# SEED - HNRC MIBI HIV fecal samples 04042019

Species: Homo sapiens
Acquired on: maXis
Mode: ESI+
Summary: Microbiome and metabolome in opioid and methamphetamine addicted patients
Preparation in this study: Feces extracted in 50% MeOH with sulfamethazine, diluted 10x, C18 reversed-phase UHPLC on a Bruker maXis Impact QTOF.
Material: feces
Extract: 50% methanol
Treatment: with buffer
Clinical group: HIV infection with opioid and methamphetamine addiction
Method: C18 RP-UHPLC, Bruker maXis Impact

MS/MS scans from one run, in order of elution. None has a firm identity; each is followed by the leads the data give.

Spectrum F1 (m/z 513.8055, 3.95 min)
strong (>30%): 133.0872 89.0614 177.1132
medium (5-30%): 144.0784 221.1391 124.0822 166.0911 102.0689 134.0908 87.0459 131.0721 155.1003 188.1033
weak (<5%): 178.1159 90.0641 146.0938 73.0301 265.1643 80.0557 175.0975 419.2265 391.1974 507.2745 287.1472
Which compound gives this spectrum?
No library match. Formula: undetermined. Fragments with one fitting formula: 89.0614 C4H9O2+, 87.0459 C4H7O2+.

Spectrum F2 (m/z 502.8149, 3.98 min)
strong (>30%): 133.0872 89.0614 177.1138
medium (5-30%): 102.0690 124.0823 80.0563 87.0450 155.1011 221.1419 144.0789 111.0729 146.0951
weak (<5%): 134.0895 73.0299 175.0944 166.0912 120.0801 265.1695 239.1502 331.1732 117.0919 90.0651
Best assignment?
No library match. Formula: undetermined. Fragments with one fitting formula: 89.0614 C4H9O2+, 87.0450 C4H7O2+.

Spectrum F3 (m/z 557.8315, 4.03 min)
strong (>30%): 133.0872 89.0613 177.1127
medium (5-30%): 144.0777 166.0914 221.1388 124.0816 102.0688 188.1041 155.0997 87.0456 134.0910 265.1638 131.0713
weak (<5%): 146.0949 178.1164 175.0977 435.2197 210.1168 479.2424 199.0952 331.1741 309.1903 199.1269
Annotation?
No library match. Formula: undetermined. Fragments with one fitting formula: 89.0613 C4H9O2+, 87.0456 C4H7O2+.

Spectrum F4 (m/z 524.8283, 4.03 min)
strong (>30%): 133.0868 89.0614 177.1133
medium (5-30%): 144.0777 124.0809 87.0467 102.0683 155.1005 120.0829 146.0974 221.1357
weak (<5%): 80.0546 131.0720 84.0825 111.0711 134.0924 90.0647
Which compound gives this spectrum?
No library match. Formula: undetermined. Fragments with one fitting formula: 146.0974 C10H12N+, 120.0829 C8H10N+, 89.0614 C4H9O2+.

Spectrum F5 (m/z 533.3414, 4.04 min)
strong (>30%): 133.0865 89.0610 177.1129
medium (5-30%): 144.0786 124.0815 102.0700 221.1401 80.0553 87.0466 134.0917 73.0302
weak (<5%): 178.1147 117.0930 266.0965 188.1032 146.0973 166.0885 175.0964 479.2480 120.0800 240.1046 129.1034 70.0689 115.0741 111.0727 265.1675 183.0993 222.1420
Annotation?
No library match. Formula: undetermined. Fragments with one fitting formula: 89.0610 C4H9O2+, 73.0302 C3H5O2+.

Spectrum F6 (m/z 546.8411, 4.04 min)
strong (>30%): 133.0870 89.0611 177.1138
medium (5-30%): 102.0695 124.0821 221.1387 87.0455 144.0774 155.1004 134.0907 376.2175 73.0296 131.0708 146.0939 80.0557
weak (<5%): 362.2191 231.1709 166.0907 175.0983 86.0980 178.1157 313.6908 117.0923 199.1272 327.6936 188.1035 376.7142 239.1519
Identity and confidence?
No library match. Formula: undetermined. Fragments with one fitting formula: 89.0611 C4H9O2+, 87.0455 C4H7O2+, 73.0296 C3H5O2+.

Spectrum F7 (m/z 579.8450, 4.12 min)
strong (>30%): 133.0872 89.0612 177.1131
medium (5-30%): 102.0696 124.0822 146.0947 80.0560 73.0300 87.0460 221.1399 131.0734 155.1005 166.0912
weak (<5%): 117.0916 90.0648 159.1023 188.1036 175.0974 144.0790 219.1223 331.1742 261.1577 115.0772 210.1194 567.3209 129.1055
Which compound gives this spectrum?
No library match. Formula: undetermined. Fragments with one fitting formula: 89.0612 C4H9O2+, 87.0460 C4H7O2+, 73.0300 C3H5O2+.

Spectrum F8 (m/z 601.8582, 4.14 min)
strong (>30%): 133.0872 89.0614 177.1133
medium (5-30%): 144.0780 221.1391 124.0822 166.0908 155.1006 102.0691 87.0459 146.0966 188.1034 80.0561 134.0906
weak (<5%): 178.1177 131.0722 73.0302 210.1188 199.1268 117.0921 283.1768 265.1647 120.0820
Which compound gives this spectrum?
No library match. Formula: undetermined. Fragments with one fitting formula: 89.0614 C4H9O2+, 87.0459 C4H7O2+.

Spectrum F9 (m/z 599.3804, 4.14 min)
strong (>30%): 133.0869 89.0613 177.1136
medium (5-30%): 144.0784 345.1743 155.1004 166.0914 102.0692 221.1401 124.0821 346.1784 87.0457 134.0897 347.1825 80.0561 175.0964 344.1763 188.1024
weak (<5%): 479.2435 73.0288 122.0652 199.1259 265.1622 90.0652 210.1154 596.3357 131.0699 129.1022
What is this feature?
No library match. Formula: undetermined. Fragments with one fitting formula: 89.0613 C4H9O2+, 87.0457 C4H7O2+.

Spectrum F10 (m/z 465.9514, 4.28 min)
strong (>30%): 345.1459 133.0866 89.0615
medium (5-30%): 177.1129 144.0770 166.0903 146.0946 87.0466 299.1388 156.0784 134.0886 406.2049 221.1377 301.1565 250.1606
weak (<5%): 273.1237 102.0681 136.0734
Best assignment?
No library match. Formula: undetermined. Fragments with one fitting formula: 144.0770 C5H10N3O2+, 89.0615 C4H9O2+.

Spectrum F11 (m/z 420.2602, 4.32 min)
strong (>30%): 121.0662 [C8H9O+ (piece *CCOc1ccccc1)]
medium (5-30%): 122.0680 93.0723 165.0914 [C10H13O2+ (piece *CCOCCOc1ccccc1)] 89.0627 133.0877 [C6H13O3+ (piece *CCOCCOCCO)] 147.0818 [C10H11O+] 177.1138 [C8H17O4+ (piece *CCOCCOCCOCCO)]
weak (<5%): 237.1970 209.1186 [C12H17O3+ (piece *CCOCCOCCOc1ccccc1)] 166.0911
Best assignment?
Likely OCCOCCOCCOCCOCCOCCOCCOc1ccccc1 (C20H34O8, [M+NH4]+). Likely class: Phenol ethers.
Possible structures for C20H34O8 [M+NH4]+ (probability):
  OCCOCCOCCOCCOCCOCCOCCOc1ccccc1 (76%)
  something else (24%)

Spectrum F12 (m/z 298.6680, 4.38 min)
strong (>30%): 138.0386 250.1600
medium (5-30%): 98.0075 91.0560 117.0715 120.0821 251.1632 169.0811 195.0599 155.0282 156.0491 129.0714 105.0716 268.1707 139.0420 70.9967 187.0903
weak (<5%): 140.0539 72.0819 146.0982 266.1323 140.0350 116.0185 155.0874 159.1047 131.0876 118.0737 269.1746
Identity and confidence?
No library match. Formula: undetermined. Fragments with one fitting formula: 91.0560 C7H7+.

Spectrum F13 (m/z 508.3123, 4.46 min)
strong (>30%): 121.0660 [C8H9O+ (piece *CCOc1ccccc1)] 165.0922 [C10H13O2+ (piece *CCOCCOc1ccccc1)]
medium (5-30%): 133.0871 [C6H13O3+ (piece *CCOCCOCCO)] 89.0619 122.0690 209.1173 [C12H17O3+ (piece *CCOCCOCCOc1ccccc1)] 147.0821 [C10H11O+] 166.0952 93.0720 177.1136 [C8H17O4+ (piece *CCOCCOCCOCCO)] 119.0860 [C9H11+]
weak (<5%): 119.0496 [C8H7O+] 91.0557 [C7H7+] 134.0928 491.2814 135.0831 103.0551 210.1192 105.0447 163.1152 149.0944
Annotation?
Likely OCCOCCOCCOCCOCCOCCOCCOCCOCCOc1ccccc1 (C24H42O10, [M+NH4]+). Likely class: Phenol ethers.
Possible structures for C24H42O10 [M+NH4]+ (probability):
  OCCOCCOCCOCCOCCOCCOCCOCCOCCOc1ccccc1 (75%)
  something else (25%)

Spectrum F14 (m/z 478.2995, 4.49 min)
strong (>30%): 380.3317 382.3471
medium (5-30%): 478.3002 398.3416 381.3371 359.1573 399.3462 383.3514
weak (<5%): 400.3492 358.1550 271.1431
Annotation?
Ion formula probably C27H44NO4S+.

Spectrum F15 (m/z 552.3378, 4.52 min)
strong (>30%): 121.0662 [C8H9O+ (piece *CCOc1ccccc1)] 165.0925 [C10H13O2+ (piece *CCOCCOc1ccccc1)]
medium (5-30%): 133.0873 [C6H13O3+ (piece *CCOCCOCCO)] 89.0604 [C4H9O2+ (piece *CCOCCO)] 209.1179 [C12H17O3+ (piece *CCOCCOCCOc1ccccc1)] 177.1137 [C8H17O4+ (piece *CCOCCOCCOCCO)] 147.0819 [C10H11O+] 122.0683 93.0712 [C7H9+] 535.3152 [C26H47O11+ loss of NH3]
weak (<5%): 91.0561 [C7H7+] 119.0494 166.0941 149.0976 77.0410 536.3107 103.0539 134.0930 552.3389 [precursor] 175.0984 148.0862
Best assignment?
Likely OCCOCCOCCOCCOCCOCCOCCOCCOCCOCCOc1ccccc1 (C26H46O11, [M+NH4]+). Likely class: Phenol ethers.
Possible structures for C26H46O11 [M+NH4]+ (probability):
  OCCOCCOCCOCCOCCOCCOCCOCCOCCOCCOc1ccccc1 (73%)
  something else (27%)

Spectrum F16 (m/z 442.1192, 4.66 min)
strong (>30%): 442.1187 [precursor] 299.0644
medium (5-30%): 300.0681 271.0693 317.0750 289.0826 109.0455 [C7H6F+ fluorobenzyl]
weak (<5%): 318.0752 297.0688 272.0728 129.1074
Annotation?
Likely Dolutegravir, CC1CCOC2Cn3cc(C(=O)NCc4ccc(F)cc4F)c(=O)c(O)c3C(=O)N12 (C20H19F2N3O5, [M+Na]+). Likely class: Pyridines and derivatives.
Possible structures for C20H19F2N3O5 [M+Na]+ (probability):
  Dolutegravir, CC1CCOC2Cn3cc(C(=O)NCc4ccc(F)cc4F)c(=O)c(O)c3C(=O)N12 (87%)
  something else (13%)

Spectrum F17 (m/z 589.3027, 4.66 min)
strong (>30%): 464.2186 [C26H30N3O5+] 465.2251 466.2316 [C30H30N2O3+•]
medium (5-30%): 589.3006 [precursor] 348.2084 [C22H26N3O+] 421.2377 406.2156 [C24H28N3O3+] 346.1940 [C22H24N3O+] 392.1981 [C23H26N3O3+] 299.1426 [C17H19N2O3+] 343.1665 467.2353 586.2184 349.2124 405.2125 333.1879 [C23H25O2+] 447.2155 422.2387
weak (<5%): 407.2189 393.2000 347.1947 334.1895 587.2262 301.1564 448.2208 544.0809 464.1142 571.2955
Identity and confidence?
Ion C33H41N4O6+, likely [M+H]+ of C33H40N4O6; structure open. Likely class: Tetrapyrroles and derivatives.
Possible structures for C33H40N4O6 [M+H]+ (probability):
  CC=C1C(=CC2=NC(=Cc3[nH]c(CC4NC(=O)C(CC)=C4C)c(C)c3CCC(=O)O)C(CCC(=O)O)=C2C)NC(=O)C1C (in silico) (13%)
  something else (87%)

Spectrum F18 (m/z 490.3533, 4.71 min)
strong (>30%): 430.3316 273.2227 [C19H29O+] 490.3528 [precursor] 431.3361 383.2961 [C26H39O2+]
medium (5-30%): 412.3232 [C27H42NO2+ loss of C2H6O3] 161.1339 [C12H17+] 255.2122 [C19H27+] 472.3430 [C29H46NO4+ loss of H2O] 274.2238 413.3232 121.0666 [C8H9O+] 384.2997 161.0973 [C11H13O+] 473.3448 147.1181 [C11H15+]
weak (<5%): 165.0931 [C10H13O2+] 156.1028 [C8H14NO2+] 147.0812 [C10H11O+] 256.2173 159.1182 432.3340 119.0860 179.1086 135.1191 162.1379 414.3272 178.1261
What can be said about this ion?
Ion C29H48NO5+, likely [M+H]+ of C29H47NO5; structure open. Likely class: Steroids and steroid derivatives.
Possible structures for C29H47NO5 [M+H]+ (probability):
  CC(=O)OC1CC(CO)CNC12OC1CC3C4CCC5CC(O)CCC5(C)C4CCC3(C)C1C2C (in silico) (15%)
  CC(=O)OC1CCC2(C)C(CCC3C2CCC2(C)C3CC3OC4(NCC(CO)CC4O)C(C)C32)C1 (in silico) (3%)
  something else (82%)

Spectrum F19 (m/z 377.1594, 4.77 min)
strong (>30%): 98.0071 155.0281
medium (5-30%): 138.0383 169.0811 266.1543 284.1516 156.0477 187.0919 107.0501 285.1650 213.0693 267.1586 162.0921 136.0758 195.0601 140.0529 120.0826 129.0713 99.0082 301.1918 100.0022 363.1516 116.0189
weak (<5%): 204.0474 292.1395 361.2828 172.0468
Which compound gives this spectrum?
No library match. Formula: undetermined. Fragments with one fitting formula: 129.0713 C10H9+, 120.0826 C8H10N+.
